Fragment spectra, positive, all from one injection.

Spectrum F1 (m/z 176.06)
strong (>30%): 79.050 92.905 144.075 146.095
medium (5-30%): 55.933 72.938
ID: Reads as inorganic or metal-containing ion. This scan alone may not settle the call. (p = 0.78). Retention time: 754 s.

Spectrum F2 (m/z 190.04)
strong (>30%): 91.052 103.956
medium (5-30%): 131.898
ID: Reads as inorganic or metal-containing ion. This scan alone may not settle the call. (p = 0.78). Retention time: 752 s.

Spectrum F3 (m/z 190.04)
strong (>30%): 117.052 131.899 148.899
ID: Reads as inorganic or metal-containing ion. This scan alone may not settle the call. (p = 0.78). Retention time: 754 s.

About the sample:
Organism or sample type: Mus musculus
Acquired on: ABI Sciex 5600 TripleTOF
This injection: genotype: Ahr heterozygous (Ahr+/-); treatment: none (chow diet); material: serum; chromatography: Reversed phase; ACQUITY UPLC BEH C18 (100 x 2.1mm,1.7um)
Project: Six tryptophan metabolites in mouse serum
